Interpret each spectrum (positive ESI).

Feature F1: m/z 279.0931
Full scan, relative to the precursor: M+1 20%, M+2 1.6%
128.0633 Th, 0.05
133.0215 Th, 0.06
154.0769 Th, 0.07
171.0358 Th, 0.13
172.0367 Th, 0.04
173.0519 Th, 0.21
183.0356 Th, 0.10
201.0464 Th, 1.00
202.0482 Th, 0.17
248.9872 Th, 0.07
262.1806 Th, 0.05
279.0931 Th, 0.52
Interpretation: [M+H]+ of C18H15OP; best candidate, uncertain: Triphenylphosphine oxide, O=P(c1ccccc1)(c1ccccc1)c1ccccc1. This scan alone may not settle the call. (p = 0.54). Elutes at 19.9 min. CE 15.
Chance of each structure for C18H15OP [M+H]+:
  Triphenylphosphine oxide, O=P(c1ccccc1)(c1ccccc1)c1ccccc1 0.54
  not listed 0.46
Assigned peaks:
  201.0464 C12H10OP+ (C6H6 lost)
  279.0931 C18H16OP+ (precursor)

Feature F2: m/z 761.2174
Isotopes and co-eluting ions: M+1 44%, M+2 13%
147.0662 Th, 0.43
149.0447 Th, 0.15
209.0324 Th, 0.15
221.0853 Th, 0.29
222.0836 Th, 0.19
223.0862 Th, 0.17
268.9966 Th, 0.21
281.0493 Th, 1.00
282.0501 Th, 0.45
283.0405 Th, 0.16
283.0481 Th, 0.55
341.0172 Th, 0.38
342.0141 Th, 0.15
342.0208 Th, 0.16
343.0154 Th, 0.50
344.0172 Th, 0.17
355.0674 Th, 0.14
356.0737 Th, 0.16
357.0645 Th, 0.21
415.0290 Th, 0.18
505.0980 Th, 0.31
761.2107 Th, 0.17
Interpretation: Low-mass fragments fit 149.0447 C5H9O5+, 147.0662 C7H7N4+. No formula scored well. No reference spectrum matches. Elutes at 19.9 min. CE 15.

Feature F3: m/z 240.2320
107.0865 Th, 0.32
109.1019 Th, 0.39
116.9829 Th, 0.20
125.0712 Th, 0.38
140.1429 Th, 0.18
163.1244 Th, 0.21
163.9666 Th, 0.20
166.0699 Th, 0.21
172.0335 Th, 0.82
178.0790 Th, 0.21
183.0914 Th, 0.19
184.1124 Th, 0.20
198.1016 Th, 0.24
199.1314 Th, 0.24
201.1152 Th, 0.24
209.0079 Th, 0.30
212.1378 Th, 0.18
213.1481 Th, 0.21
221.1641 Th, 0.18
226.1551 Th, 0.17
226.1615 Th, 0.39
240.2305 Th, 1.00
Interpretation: Low-mass fragments fit 140.1429 C9H18N+. No formula scored well. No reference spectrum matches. The spectrum may be mixed. Elutes at 19.9 min. CE 15.

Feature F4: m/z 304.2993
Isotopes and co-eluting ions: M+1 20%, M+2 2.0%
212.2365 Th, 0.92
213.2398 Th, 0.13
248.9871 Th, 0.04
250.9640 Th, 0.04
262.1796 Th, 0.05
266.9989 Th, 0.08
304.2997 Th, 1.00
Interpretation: [M]+ of C21H38N; a weak lead is Benzododecinium, CCCCCCCCCCCC[N+](C)(C)Cc1ccccc1 or something close to it. This scan alone may not settle the call. (p = 0.54). Elutes at 19.9 min. CE 15.
Chance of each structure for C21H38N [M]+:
  Benzododecinium, CCCCCCCCCCCC[N+](C)(C)Cc1ccccc1 0.54
  benzyl-decyl-diethylazanium, CCCCCCCCCC[N+](CC)(CC)Cc1ccccc1 0.03
  not listed 0.43
Assigned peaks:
  212.2365 C14H30N+ (C7H8 lost)
  304.2997 C21H38N+ (precursor)

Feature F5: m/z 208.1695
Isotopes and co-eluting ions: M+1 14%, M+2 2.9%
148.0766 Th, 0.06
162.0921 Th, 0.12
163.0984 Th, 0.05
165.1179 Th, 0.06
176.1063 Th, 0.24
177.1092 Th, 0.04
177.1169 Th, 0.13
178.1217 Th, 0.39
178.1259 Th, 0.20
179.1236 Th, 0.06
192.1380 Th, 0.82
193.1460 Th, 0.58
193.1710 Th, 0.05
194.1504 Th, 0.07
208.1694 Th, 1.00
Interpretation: Tentative composition C13H22NO+. This ion alone may not settle the call. (p = 0.71). Elutes at 20.0 min. CE 15.
Assigned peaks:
  178.1217 C11H16NO+ (C2H6 lost)
  192.1380 C12H18NO+ (CH4 lost)
  193.1460 C12H19NO+•
  208.1694 C13H22NO+ (precursor)

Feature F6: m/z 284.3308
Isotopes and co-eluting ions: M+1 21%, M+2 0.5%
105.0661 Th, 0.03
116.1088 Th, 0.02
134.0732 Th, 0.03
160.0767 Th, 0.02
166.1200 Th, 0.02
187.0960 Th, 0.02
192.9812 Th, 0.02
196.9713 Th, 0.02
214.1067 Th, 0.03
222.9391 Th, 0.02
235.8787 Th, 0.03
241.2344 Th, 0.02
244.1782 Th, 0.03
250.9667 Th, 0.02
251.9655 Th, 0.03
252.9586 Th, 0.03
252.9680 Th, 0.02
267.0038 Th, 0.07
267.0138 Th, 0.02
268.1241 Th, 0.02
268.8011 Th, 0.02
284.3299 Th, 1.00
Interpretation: Tentative composition C19H42N+. Elutes at 20.1 min. CE 15.

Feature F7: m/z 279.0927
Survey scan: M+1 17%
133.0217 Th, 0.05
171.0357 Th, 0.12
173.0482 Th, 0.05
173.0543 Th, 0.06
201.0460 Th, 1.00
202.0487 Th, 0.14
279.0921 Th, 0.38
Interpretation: [M+H]+ of C18H15OP; best candidate, uncertain: Triphenylphosphine oxide, O=P(c1ccccc1)(c1ccccc1)c1ccccc1. Likely class: Benzene and substituted derivatives. This scan alone may not settle the call. (p = 0.65). Elutes at 20.1 min. CE 15.
Chance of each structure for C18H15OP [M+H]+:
  Triphenylphosphine oxide, O=P(c1ccccc1)(c1ccccc1)c1ccccc1 0.65
  not listed 0.35
Assigned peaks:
  201.0460 C12H10OP+ (C6H6 lost)
  279.0921 C18H16OP+ (precursor)

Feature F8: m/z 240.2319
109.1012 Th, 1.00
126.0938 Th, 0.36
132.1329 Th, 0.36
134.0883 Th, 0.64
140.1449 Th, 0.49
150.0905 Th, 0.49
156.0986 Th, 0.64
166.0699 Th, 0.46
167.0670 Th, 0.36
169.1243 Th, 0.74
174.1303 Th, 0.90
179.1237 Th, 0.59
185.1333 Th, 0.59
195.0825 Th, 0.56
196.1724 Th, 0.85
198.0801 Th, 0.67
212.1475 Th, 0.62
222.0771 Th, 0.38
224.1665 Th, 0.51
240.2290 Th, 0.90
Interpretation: Tentative composition C15H30NO+. The spectrum may be mixed. Elutes at 20.2 min. CE 15.

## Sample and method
Instrument: Waters SYNAPT G2-S
